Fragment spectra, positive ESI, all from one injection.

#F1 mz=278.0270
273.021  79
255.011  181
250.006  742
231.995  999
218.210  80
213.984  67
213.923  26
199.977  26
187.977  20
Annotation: Reads as metal adduct ion. Retention time: 59 s.

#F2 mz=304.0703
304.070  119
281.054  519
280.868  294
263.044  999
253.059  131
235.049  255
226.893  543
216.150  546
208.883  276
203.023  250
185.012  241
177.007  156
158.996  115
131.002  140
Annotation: Reads as metal adduct ion. Retention time: 60 s.

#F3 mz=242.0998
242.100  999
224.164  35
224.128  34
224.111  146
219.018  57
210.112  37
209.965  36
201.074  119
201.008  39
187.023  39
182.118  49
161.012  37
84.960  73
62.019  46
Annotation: The ion is C9H17NNaO5+. Another ion of the same compound would help confirm this. Retention time: 60 s.

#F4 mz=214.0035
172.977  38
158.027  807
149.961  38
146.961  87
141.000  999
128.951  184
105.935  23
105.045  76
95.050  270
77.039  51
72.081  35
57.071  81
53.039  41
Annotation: Reads as inorganic or metal-containing ion. This scan alone may not settle the call. Retention time: 60 s.

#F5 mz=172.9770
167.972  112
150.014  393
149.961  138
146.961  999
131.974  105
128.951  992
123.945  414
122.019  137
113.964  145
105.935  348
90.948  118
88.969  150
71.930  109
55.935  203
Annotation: Reads as inorganic or metal-containing ion. Retention time: 61 s.

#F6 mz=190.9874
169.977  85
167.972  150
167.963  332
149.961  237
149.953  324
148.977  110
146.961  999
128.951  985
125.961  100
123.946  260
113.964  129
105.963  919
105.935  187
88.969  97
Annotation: Reads as inorganic or metal-containing ion. Retention time: 61 s.

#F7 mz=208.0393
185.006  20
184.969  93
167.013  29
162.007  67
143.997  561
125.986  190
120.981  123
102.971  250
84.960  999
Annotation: Reads as calcium adduct ion (CaC7H10N3O2+). Retention time: 61 s.

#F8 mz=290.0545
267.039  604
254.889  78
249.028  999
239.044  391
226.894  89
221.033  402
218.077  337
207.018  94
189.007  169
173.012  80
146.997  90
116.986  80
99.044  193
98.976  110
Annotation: Reads as metal adduct ion. Retention time: 63 s.

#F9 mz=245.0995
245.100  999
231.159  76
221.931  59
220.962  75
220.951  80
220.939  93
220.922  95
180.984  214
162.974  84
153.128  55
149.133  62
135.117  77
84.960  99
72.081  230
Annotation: Tentative composition C9H18NaO6+. This spectrum alone may not be enough to confirm it. Retention time: 64 s.

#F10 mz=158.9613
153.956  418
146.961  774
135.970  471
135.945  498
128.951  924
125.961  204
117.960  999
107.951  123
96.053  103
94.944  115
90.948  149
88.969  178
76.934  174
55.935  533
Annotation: Reads as inorganic or metal-containing ion. Retention time: 64 s.

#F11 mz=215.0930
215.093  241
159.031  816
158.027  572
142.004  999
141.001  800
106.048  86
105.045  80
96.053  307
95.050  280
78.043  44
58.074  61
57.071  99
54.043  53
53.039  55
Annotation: Losses from the precursor: C4H8 to 159.031. Small ions: 105.045 C6H5N2+, 95.050 C6H7O+. No formula scored well. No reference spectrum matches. Retention time: 68 s.

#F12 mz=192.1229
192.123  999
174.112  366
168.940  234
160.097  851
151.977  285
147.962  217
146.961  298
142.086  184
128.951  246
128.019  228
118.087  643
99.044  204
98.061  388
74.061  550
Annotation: Ion C8H18NO4+, likely [M+H]+ of C8H17NO4; structure open. Retention time: 68 s.
Peak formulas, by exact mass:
74.061 C3H8NO+
98.061 C5H8NO+ (loss of C3H10O3)
99.044 C5H7O2+ (loss of C3H11NO2)
118.087 C5H12NO2+ (loss of C3H6O2)
142.086 C7H12NO2+ (loss of CH6O2)
160.097 C7H14NO3+ (loss of CH4O)
174.112 C8H16NO3+ (loss of H2O)
192.123 C8H18NO4+ precursor
Chance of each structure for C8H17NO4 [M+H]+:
Mycaminose, CC(O)C(O)C(C(O)C=O)N(C)C 9%
4-(dimethylamino)-2-methoxyoxane-3,5-diol, COC1OCC(O)C(N(C)C)C1O 4%
not listed 87%

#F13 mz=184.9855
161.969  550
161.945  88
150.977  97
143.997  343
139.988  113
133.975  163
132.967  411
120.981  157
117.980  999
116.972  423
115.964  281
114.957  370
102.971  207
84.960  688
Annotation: Reads as inorganic or metal-containing ion. Retention time: 72 s.

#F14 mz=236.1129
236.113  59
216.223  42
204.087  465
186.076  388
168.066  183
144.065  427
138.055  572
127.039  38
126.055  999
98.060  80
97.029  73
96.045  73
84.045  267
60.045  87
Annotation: [M+H]+ of C9H17NO6; probably Methyl 2-acetamido-2-deoxy-glucopyranoside, COC1OC(CO)C(O)C(O)C1NC(C)=O or a near isomer. Retention time: 73 s.
Peak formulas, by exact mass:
60.045 C2H6NO+
84.045 C4H6NO+
96.045 C5H6NO+
97.029 C5H5O2+
98.060 C5H8NO+
126.055 C6H8NO2+
138.055 C7H8NO2+ (loss of C2H10O4)
144.065 C6H10NO3+ (loss of C3H8O3)
168.066 C8H10NO3+ (loss of CH8O3)
186.076 C8H12NO4+ (loss of CH6O2)
204.087 C8H14NO5+ (loss of CH4O)
236.113 C9H18NO6+ precursor

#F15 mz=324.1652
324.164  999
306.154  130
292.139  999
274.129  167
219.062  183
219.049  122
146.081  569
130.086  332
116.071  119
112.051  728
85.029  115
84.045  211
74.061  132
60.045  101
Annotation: Losses from the precursor: CH4O to 292.139. Small ions: 146.081 C6H12NO3+, 130.086 C6H12NO2+, 116.071 C5H10NO2+, 112.051 C4H6N3O+, 85.029 C4H5O2+, 84.045 C4H6NO+, 74.061 C3H8NO+. Often a marker: 84.045 (glutamate or glutamine fragment); isomers are possible. No formula scored well. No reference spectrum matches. Retention time: 73 s.

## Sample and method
Source given for the study: environmental samples
Material: marine dissolved organic matter, PPL extract
Extract: PPL solid-phase extraction
Method: laboratory 8
Title: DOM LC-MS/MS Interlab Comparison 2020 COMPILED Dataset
